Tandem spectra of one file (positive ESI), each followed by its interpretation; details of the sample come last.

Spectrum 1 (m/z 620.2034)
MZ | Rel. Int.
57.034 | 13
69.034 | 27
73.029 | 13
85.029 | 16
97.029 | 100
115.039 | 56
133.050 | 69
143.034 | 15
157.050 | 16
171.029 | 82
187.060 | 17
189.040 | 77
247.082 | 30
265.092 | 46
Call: Likely formula C22H34O19 ([M+NH4]+, ion C22H38NO19+). Class: Organooxygen compounds. RT 25 s.
Candidates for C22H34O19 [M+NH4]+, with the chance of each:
  Ribocitrin, O=C(O)CCC(CC(=O)O)(OC1OC(CO)C(OC2OC(CO)C(O)C2OC2OC(CO)C(O)C2O)C1O)C(=O)O: 0.43
  O=C(O)CCC(CC(=O)O)(OC1OC(CO)C(OC2OC(CO)C(O)C2O)C1OC1OC(CO)C(O)C1O)C(=O)O: 0.11
  something else: 0.46

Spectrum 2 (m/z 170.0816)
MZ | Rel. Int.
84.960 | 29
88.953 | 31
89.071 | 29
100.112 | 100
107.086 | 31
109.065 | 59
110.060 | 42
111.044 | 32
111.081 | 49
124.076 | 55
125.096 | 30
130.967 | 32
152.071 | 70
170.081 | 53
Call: Losses from the precursor: H2O to 152.071, CH2O2 to 124.076, C2H4O2 to 110.060. Best ion formula, uncertain: C8H12NO3+. RT 52 s.

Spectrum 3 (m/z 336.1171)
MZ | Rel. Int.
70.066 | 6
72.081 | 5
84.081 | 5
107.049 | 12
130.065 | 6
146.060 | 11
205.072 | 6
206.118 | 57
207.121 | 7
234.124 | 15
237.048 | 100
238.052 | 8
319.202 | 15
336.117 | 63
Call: Likely formula C13H19N3O6 ([M+Na]+, ion C13H19N3NaO6+). Another ion of the same compound would help confirm this. RT 115 s.

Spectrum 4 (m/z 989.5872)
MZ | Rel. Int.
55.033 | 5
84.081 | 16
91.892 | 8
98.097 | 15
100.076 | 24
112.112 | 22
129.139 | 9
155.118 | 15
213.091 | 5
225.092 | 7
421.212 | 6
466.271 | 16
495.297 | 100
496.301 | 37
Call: Best ion formula, uncertain: C56H77N8O8+. RT 135 s.

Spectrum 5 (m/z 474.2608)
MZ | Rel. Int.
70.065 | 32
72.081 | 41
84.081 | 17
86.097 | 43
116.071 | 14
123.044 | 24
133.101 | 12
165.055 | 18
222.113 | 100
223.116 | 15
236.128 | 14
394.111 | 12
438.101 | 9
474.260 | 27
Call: [M+H]+ of C25H35N3O6; probably Di-dihydrocaffeoyl spermidine, O=C(CCc1ccc(O)c(O)c1)NCCCCNCCCNC(=O)CCc1ccc(O)c(O)c1 or a near isomer. RT 139 s.
Candidates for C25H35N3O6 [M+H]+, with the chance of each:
  Di-dihydrocaffeoyl spermidine, O=C(CCc1ccc(O)c(O)c1)NCCCCNCCCNC(=O)CCc1ccc(O)c(O)c1: 0.48
  NCCCNCCCCN(C(=O)CCc1ccc(O)c(O)c1)C(=O)CCc1ccc(O)c(O)c1: 0.05
  NCCCCN(CCCNC(=O)CCc1ccc(O)c(O)c1)C(=O)CCc1ccc(O)c(O)c1: 0.04
  NCCCN(CCCCNC(=O)CCc1ccc(O)c(O)c1)C(=O)CCc1ccc(O)c(O)c1: 0.03
  something else: 0.40

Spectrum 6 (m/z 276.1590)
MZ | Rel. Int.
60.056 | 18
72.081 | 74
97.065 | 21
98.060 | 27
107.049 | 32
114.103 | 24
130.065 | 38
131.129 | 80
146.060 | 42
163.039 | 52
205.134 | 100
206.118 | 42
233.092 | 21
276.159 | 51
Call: Small ions: 131.129 C5H15N4+, 130.065 C9H8N+, 107.049 C7H7O+, 98.060 C5H8NO+, 72.081 C4H10N+. Possible markers: 130.065 (indole methylene). No formula scored well. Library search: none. RT 149 s.

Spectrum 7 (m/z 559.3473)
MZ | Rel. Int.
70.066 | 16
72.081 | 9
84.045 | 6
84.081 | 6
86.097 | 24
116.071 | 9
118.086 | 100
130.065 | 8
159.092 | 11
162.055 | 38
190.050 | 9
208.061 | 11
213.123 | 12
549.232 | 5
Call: Small ions: 159.092 C10H11N2+, 118.086 C5H12NO2+, 116.071 C5H10NO2+, 86.097 C5H12N+, 70.066 C4H8N+. Possible markers: 86.097 (leucine or isoleucine immonium), 70.066 (proline immonium). No formula scored well. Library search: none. RT 151 s.

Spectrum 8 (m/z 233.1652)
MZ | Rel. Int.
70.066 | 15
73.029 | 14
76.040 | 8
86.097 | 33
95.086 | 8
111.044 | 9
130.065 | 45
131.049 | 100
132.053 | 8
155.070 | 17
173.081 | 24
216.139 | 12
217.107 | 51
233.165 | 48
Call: Losses from the precursor: NH3 to 216.139. Likely formula C14H20N2O ([M+H]+, ion C14H21N2O+). RT 153 s.

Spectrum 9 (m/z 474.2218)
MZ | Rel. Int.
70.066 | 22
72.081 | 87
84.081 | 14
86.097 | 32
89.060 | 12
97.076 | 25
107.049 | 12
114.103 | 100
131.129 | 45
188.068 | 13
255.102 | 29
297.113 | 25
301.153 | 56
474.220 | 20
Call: Likely formula C22H33N3O7 ([M+Na]+, ion C22H33N3NaO7+). Class: Carboxylic acids and derivatives. Another ion of the same compound would help confirm this. RT 161 s.

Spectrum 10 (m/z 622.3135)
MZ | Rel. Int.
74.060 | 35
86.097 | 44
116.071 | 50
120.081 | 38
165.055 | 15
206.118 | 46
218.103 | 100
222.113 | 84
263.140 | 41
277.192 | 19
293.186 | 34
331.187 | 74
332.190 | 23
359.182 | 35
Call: Best ion formula, uncertain: C34H44N3O8+. RT 182 s.
Candidates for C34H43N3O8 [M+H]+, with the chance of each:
  O=C(CCc1ccc(O)c(O)c1)NCCCCN(CCCNC(=O)CCc1cccc(O)c1)C(=O)CCc1ccc(O)c(O)c1 (in silico): 0.11
  O=C(CCc1ccc(O)c(O)c1)NCCCCN(CCCNC(=O)CCc1ccc(O)cc1)C(=O)CCc1ccc(O)c(O)c1 (in silico): 0.04
  something else: 0.85

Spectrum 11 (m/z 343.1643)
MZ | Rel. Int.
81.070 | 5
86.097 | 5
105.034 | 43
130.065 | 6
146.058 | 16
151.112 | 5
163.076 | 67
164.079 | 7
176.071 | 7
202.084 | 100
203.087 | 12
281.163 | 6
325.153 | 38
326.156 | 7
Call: Losses from the precursor: H2O to 325.153. Small ions: 130.065 C9H8N+, 86.097 C5H12N+. No formula scored well. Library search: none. RT 187 s.

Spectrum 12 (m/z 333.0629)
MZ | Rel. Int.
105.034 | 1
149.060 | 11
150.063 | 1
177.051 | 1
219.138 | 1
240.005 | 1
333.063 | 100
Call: [M+Na]+ of C12H14N4O4S, probably Sulfadimethoxine, COc1cc(NS(=O)(=O)c2ccc(N)cc2)nc(OC)n1. Class: Benzene and substituted derivatives. Another ion of the same compound would help confirm this. RT 194 s.

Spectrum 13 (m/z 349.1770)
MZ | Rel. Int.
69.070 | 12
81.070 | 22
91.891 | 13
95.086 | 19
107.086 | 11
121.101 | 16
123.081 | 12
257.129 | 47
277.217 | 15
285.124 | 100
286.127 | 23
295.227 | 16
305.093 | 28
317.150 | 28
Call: Losses from the precursor: CH4O to 317.150. Best ion formula, uncertain: C18H25N2O5+. RT 213 s.

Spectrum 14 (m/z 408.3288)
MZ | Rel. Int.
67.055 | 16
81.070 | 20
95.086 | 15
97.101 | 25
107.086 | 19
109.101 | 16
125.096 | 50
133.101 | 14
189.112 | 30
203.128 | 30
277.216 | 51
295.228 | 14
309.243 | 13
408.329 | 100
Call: Small ions: 125.096 C8H13O+, 109.101 C8H13+, 107.086 C8H11+, 97.101 C7H13+, 81.070 C6H9+. No formula scored well. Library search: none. RT 240 s.

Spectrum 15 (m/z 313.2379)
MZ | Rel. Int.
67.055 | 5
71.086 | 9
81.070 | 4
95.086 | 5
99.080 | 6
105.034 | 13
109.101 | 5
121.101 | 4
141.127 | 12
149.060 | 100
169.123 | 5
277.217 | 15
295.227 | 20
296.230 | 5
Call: Losses from the precursor: H2O to 295.227, 2 H2O to 277.217. A weak lead: FA 18:2;O2, C18H32O4, [M+H]+. RT 244 s.

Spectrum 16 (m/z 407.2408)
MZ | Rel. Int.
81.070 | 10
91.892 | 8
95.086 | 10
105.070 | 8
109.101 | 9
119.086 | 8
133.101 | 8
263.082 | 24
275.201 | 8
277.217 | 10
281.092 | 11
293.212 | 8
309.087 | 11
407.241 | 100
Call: Small ions: 119.086 C9H11+, 109.101 C8H13+, 105.070 C8H9+, 95.086 C7H11+, 81.070 C6H9+. No formula scored well. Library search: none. RT 245 s.

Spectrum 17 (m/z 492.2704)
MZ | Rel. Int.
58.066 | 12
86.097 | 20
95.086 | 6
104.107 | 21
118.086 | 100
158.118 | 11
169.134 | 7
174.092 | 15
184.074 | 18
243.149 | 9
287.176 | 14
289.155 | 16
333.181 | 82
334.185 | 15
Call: Small ions: 158.118 C8H16NO2+, 118.086 C5H12NO2+, 104.107 C5H14NO+, 86.097 C5H12N+, 58.066 C3H8N+. Possible markers: 104.107 (choline). Tentative formulas, best first: C25H38N3O7+ (92% of fragment height). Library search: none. RT 270 s.

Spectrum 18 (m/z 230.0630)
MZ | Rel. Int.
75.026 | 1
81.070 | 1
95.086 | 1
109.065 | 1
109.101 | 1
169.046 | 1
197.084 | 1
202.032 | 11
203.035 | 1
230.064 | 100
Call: Losses from the precursor: C2H4 to 202.032. Likely formula C13H11NOS ([M+H]+, ion C13H12NOS+). RT 270 s.
Candidates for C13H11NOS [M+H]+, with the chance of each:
  CCN1C(=O)c2cccc3c(S)ccc1c23 (in silico): 0.13
  something else: 0.87

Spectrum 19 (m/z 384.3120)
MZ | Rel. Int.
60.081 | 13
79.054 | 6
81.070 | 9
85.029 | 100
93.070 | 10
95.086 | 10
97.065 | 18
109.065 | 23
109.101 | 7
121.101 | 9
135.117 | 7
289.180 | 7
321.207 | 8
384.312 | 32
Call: Best ion formula, uncertain: C22H42NO4+. RT 289 s.

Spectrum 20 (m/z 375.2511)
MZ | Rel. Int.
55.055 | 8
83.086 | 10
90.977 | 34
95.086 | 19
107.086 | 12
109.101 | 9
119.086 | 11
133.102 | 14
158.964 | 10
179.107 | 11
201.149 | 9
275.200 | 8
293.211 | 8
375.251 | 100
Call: Best ion formula, uncertain: C21H36NaO4+. Another ion of the same compound would help confirm this. RT 348 s.

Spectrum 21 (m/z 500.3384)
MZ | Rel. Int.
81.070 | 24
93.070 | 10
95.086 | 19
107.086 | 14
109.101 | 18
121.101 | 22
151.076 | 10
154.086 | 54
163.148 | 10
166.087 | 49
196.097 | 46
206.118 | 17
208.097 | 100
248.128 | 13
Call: Best ion formula, uncertain: C30H46NO5+. RT 355 s.

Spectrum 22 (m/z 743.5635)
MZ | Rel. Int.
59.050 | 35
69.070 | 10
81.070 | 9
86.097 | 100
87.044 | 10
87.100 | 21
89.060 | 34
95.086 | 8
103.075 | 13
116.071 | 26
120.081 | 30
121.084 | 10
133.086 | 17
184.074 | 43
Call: Small ions: 120.081 C8H10N+, 116.071 C5H10NO2+, 89.060 C4H9O2+, 86.097 C5H12N+, 59.050 C3H7O+. Possible markers: 120.081 (phenylalanine immonium), 89.060 (polyethylene glycol unit). No formula scored well. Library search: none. RT 392 s.

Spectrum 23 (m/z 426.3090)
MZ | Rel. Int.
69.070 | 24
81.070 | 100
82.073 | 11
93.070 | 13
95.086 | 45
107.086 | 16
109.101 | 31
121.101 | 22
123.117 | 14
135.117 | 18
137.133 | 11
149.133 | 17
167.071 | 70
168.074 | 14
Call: Best ion formula, uncertain: C28H41O3+. What was isolated is the M+1 isotope of that ion. RT 432 s.

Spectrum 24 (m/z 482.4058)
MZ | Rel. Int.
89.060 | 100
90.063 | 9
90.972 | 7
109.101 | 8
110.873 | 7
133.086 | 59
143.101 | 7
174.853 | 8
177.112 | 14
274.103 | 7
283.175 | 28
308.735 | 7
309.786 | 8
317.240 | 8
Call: Likely formula C25H52O7 ([M+NH4]+, ion C25H56NO7+). Class: Organooxygen compounds. This scan alone may not settle the call. RT 454 s.
Candidates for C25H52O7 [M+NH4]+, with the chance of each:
  CCCCCCCCCCCCCOCCOCCOCCOCCOCCOCCO: 0.22
  CCCCCCCCCCCC(C)OCCOCCOCCOCCOCCOCCO (in silico): 0.06
  something else: 0.72

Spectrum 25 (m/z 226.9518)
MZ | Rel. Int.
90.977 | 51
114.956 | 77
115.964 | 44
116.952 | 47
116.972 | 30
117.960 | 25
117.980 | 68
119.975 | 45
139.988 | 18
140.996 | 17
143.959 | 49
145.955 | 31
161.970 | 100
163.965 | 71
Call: Likely inorganic or metal-containing ion. RT 497 s.

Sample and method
Source: Mus musculus
Instrument: Q Exactive
Method: C18 positive mode DDA Q Exactive
Material: feces
Study: Maternal Infant Mouse Antibiotics
